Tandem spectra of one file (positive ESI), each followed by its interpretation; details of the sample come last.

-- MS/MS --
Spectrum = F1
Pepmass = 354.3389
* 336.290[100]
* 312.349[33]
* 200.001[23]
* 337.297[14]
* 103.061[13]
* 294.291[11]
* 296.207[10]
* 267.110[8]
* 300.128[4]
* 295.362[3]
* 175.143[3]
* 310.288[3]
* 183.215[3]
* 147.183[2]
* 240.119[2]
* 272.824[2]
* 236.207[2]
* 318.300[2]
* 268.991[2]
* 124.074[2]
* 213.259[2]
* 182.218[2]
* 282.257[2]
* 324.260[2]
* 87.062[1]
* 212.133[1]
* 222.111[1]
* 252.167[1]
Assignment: Best ion formula, uncertain: C22H44NO2+. A better scan would help confirm this. Some main peaks are unassigned, so the spectrum may be mixed. RT 13.5 min.

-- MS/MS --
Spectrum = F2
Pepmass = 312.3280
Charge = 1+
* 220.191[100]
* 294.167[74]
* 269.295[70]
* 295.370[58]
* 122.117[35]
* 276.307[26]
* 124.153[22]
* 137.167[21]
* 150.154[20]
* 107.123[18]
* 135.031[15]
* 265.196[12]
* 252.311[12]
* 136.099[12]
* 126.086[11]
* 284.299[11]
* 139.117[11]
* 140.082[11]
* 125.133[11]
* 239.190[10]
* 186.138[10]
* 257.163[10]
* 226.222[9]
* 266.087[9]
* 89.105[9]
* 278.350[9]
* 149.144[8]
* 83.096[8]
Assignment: Composition C20H42NO+; not identified further. A better scan would help confirm this. Some main peaks are unassigned, so the spectrum may be mixed. RT 13.9 min.

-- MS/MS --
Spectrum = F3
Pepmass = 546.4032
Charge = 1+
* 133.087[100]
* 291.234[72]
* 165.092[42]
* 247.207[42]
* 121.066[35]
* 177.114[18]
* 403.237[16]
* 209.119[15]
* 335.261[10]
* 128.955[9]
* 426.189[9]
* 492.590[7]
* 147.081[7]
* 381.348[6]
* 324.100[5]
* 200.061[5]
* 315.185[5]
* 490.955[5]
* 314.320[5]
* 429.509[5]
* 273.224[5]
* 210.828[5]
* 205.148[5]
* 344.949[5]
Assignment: [M+NH4]+ of C29H52O8; a weak lead is CCCCCCCCCc1ccc(OCCOCCOCCOCCOCCOCCOCCO)cc1 or something close to it. Confidence 0.51. RT 13.7 min.
Possible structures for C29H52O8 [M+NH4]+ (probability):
- 21% CCCCCCCCCc1ccc(OCCOCCOCCOCCOCCOCCOCCO)cc1
- 17% CCCCCCC(C)(C)c1ccc(OCCOCCOCCOCCOCCOCCOCCO)cc1
- 62% not listed
Peak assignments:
- m/z 291.234 C19H31O2+
- m/z 273.224 C19H29O+
- m/z 247.207 C17H27O+
- m/z 209.119 C12H17O3+
- m/z 165.092 C10H13O2+
- m/z 147.081 C10H11O+
- m/z 121.066 C8H9O+

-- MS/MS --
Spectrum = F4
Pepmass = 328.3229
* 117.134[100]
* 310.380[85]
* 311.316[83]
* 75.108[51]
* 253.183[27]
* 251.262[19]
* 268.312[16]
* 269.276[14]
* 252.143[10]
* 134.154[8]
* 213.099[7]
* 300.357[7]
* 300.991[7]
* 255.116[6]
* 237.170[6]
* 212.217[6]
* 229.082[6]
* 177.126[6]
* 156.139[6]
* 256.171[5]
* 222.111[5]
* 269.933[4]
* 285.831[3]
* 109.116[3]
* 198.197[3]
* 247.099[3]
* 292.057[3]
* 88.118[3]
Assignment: Best ion formula, uncertain: C20H42NO2+. Some main peaks are unassigned, so the spectrum may be mixed. RT 13.8 min.

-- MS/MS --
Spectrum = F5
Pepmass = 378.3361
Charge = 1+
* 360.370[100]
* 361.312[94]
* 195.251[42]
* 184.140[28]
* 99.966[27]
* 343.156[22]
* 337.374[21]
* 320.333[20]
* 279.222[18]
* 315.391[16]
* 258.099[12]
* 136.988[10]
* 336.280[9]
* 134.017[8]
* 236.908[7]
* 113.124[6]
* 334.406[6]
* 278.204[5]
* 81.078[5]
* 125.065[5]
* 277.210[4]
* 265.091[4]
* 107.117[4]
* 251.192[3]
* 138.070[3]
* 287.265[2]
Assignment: Composition C22H45NNaO2+; not identified further. Another ion of the same compound would help confirm this. Some main peaks are unassigned, so the spectrum may be mixed. RT 13.5 min.

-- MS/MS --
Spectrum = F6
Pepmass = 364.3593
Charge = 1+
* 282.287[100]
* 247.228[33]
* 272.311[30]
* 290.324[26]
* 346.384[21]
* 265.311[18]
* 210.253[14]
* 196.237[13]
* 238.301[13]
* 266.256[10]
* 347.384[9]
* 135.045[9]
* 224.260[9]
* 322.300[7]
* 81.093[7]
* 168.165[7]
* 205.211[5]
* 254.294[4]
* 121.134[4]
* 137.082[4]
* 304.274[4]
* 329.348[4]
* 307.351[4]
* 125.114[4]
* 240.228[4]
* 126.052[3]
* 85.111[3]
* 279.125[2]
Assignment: Best ion formula, uncertain: C24H46NO+. A better scan would help confirm this. Some main peaks are unassigned, so the spectrum may be mixed. RT 13.6 min.

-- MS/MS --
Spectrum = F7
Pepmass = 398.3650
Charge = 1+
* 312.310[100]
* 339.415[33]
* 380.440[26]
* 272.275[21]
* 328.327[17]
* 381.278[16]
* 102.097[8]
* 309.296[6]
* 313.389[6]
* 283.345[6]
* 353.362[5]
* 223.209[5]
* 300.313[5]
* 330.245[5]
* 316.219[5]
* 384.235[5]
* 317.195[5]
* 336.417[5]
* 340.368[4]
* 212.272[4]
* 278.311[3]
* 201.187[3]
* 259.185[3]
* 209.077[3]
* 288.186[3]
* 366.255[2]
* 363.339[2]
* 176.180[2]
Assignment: Composition C24H48NO3+; not identified further. A better scan would help confirm this. Some main peaks are unassigned, so the spectrum may be mixed. RT 13.8 min.

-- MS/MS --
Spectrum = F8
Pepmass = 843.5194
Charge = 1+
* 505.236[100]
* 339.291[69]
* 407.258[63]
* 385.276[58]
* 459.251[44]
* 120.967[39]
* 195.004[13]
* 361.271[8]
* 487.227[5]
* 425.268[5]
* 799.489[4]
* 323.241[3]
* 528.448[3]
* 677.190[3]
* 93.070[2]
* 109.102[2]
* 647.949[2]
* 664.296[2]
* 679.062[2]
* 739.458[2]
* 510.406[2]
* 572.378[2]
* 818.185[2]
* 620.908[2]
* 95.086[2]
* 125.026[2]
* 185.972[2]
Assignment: Best ion formula, uncertain: C46H77NaO10P+. RT 13.8 min.
Peak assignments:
- m/z 505.236 C25H39NaO7P+
- m/z 487.227 C27H36O6P+
- m/z 459.251 C21H41NaO7P+
- m/z 385.276 C25H37O3+
- m/z 339.291 C21H39O3+
- m/z 195.004 C3H9NaO6P+

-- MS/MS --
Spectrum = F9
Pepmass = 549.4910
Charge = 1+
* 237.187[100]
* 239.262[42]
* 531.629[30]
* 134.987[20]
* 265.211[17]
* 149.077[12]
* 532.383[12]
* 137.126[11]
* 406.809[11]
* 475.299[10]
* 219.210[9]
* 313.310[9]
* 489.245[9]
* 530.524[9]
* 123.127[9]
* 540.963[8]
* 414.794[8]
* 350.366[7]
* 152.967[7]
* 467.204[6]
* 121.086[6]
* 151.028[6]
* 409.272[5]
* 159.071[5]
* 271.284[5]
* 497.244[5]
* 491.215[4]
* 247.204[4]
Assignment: Best ion formula, uncertain: C35H65O4+. Some main peaks are unassigned, so the spectrum may be mixed. RT 13.4 min.

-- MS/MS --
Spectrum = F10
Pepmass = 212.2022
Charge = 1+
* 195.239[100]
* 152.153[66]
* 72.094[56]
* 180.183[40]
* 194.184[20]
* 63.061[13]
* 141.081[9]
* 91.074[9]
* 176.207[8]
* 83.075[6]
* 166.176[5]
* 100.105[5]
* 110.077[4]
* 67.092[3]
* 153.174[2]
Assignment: Best ion formula, uncertain: C13H26NO+. Some main peaks are unassigned, so the spectrum may be mixed. RT 13.9 min.

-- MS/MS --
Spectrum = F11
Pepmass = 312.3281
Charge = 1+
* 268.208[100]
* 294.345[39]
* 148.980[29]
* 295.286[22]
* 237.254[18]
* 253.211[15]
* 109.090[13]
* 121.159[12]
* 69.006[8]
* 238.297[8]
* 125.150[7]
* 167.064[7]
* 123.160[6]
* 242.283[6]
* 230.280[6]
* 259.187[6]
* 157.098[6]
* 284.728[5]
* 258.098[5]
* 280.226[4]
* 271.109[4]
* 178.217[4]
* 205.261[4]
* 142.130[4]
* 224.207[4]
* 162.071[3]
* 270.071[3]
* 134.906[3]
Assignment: Best ion formula, uncertain: C20H42NO+. A better scan would help confirm this. Some main peaks are unassigned, so the spectrum may be mixed. RT 13.5 min.

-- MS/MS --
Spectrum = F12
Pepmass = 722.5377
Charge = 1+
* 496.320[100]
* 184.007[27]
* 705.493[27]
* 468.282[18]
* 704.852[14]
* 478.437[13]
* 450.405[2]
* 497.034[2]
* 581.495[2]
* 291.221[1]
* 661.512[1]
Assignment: Best ion formula, uncertain: C38H77NO9P+. Likely class: Glycerophospholipids. A better scan would help confirm this. Confidence 0.81. RT 13.7 min.

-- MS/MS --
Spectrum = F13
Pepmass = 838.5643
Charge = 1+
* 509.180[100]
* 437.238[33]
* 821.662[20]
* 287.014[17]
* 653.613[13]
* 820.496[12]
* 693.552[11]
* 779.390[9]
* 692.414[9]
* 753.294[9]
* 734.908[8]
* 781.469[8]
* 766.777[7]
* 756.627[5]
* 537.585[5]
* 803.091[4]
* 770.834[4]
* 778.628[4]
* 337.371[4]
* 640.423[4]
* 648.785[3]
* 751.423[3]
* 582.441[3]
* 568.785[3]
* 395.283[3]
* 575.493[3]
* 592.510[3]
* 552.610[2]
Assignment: Best ion formula, uncertain: C46H81NO10P+. Some main peaks are unassigned, so the spectrum may be mixed. RT 13.8 min.

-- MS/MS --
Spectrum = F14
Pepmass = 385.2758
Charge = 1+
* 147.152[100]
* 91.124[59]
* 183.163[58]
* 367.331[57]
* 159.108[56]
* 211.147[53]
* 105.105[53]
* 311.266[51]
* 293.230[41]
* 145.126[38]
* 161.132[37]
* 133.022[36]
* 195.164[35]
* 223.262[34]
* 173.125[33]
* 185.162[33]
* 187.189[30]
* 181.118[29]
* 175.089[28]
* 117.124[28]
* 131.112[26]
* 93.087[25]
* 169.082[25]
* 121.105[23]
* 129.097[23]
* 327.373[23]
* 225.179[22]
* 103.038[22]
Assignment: Composition C25H37O3+; not identified further. A better scan would help confirm this. Some main peaks are unassigned, so the spectrum may be mixed. RT 13.8 min.

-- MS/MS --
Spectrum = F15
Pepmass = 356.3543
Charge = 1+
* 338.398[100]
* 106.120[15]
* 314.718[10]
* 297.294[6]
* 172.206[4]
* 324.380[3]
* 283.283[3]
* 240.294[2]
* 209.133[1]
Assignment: Composition C22H46NO2+; not identified further. Some main peaks are unassigned, so the spectrum may be mixed. RT 13.8 min.

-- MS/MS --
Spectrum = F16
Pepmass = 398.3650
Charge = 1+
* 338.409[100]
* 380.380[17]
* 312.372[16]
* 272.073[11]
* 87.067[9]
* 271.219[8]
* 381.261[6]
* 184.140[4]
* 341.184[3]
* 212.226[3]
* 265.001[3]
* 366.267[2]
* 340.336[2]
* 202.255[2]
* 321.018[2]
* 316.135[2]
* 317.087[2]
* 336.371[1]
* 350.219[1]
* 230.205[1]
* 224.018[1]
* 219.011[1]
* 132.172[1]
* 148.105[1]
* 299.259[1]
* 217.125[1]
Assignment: Best ion formula, uncertain: C24H48NO3+. A better scan would help confirm this. Some main peaks are unassigned, so the spectrum may be mixed. RT 13.5 min.

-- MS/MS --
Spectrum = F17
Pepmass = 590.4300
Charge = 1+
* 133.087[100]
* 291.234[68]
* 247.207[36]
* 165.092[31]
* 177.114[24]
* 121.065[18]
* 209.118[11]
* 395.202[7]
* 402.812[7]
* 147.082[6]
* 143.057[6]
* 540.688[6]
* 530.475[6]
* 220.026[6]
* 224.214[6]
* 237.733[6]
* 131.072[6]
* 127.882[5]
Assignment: [M+NH4]+ of C31H56O9; a weak lead is CCCCCCCCCc1ccc(OCCOCCOCCOCCOCCOCCOCCOCCO)cc1 or something close to it. Confidence 0.52. RT 13.7 min.
Possible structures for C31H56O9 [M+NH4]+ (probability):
- 34% CCCCCCCCCc1ccc(OCCOCCOCCOCCOCCOCCOCCOCCO)cc1
- 4% CCC(C)CCC(CC)c1ccc(OCCOCCOCCOCCOCCOCCOCCOCCO)cc1
- 4% CCCCCCC(C)(C)c1ccc(OCCOCCOCCOCCOCCOCCOCCOCCO)cc1
- 3% CCCCC(CCCC)c1ccc(OCCOCCOCCOCCOCCOCCOCCOCCO)cc1
- 55% not listed
Peak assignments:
- m/z 291.234 C19H31O2+
- m/z 247.207 C17H27O+
- m/z 209.118 C12H17O3+
- m/z 165.092 C10H13O2+
- m/z 147.082 C10H11O+
- m/z 131.072 C6H11O3+
- m/z 121.065 C8H9O+

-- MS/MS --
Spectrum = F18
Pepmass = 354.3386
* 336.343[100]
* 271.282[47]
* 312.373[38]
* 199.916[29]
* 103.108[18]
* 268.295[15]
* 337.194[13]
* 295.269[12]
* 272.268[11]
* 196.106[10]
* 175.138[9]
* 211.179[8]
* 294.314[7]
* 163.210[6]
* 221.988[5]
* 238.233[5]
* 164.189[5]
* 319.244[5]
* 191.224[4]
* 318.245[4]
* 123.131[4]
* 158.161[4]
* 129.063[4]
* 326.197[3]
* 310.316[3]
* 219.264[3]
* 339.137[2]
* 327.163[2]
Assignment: Best ion formula, uncertain: C22H44NO2+. Some main peaks are unassigned, so the spectrum may be mixed. RT 13.9 min.

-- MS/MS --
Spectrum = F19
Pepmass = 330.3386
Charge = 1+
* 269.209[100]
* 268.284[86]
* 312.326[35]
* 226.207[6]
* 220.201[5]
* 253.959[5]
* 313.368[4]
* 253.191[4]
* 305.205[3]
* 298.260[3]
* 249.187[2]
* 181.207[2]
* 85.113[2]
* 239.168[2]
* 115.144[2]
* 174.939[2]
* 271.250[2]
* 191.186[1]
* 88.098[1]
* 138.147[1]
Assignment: Composition C20H44NO2+; not identified further. A better scan would help confirm this. Some main peaks are unassigned, so the spectrum may be mixed. RT 13.9 min.

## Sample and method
Organism or sample type: Homo sapiens
Mass spectrometer: LTQ Orbitrap Velos
Time: 48 h
Material: cells
Treatment: viral protein N plasmid
Strain: HEK293T
Study: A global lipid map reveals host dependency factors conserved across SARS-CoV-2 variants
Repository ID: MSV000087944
